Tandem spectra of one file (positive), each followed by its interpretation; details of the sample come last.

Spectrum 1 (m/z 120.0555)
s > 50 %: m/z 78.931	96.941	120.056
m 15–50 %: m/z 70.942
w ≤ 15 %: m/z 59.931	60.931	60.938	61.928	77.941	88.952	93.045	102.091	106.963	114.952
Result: Ion formula probably C6H6N3+. This spectrum alone may not be enough to confirm it. Some main peaks are unassigned, so the spectrum may be mixed. RT = 11.9 min

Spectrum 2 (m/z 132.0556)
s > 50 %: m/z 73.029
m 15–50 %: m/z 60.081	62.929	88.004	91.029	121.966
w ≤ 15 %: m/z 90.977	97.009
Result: Ion formula probably C7H6N3+. Another ion of the same compound would help confirm this. Some main peaks are unassigned, so the spectrum may be mixed. RT = 8.6 min

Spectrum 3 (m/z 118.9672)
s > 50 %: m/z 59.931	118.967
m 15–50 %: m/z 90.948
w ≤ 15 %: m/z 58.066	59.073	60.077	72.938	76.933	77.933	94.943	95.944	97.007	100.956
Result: Reads as inorganic or metal-containing ion. RT = 12.2 min

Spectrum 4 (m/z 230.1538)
s > 50 %: m/z 86.060 [C4H8NO+]	119.085 [C9H11+]	145.101 [C11H13+ (C4H7NO lost)]
m 15–50 %: m/z 57.070 [C4H9+]	62.060 [C2H8NO+]	66.965	66.970	117.070 [C9H9+]	123.064	212.237
Result: Ion formula probably C15H20NO+. RT = 5.0 min

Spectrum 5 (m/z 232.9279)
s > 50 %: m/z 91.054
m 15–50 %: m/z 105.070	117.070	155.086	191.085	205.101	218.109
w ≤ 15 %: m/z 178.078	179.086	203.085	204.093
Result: No confident formula. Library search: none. RT = 4.4 min

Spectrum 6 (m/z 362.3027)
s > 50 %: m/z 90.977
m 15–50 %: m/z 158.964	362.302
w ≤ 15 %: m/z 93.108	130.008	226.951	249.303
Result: Composition C21H41NNaO2+; not identified further. Another ion of the same compound would help confirm this. Some main peaks are unassigned, so the spectrum may be mixed. RT = 8.4 min

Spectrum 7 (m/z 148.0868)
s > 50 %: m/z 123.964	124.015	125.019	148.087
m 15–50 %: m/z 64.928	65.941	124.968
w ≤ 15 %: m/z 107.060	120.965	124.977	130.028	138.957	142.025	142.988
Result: Ion formula probably C8H10N3+. This spectrum alone may not be enough to confirm it. Some main peaks are unassigned, so the spectrum may be mixed. RT = 11.9 min

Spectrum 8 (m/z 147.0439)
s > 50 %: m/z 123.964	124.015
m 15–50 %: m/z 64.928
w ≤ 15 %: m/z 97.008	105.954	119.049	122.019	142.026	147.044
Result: Composition C9H7O2+; not identified further. A better scan would help confirm this. Some main peaks are unassigned, so the spectrum may be mixed. RT = 6.0 min

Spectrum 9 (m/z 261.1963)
s > 50 %: m/z 261.196 [precursor]
m 15–50 %: m/z 163.123 [C10H15N2+ (C6H10O lost)]
w ≤ 15 %: m/z 113.136	146.097 [C10H12N+]	176.107 [C11H14NO+ (C5H11N lost)]
Result: Likely formula C16H24N2O ([M+H]+, ion C16H25N2O+). RT = 3.0 min.
Candidates for C16H24N2O [M+H]+, with the chance of each: 13% 1-[(2S)-2-pyridin-3-ylpiperidin-1-yl]hexan-1-one, CCCCCC(=O)N1CCCCC1c1cccnc1 | 87% something else

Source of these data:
Instrument: Q Exactive
Sample: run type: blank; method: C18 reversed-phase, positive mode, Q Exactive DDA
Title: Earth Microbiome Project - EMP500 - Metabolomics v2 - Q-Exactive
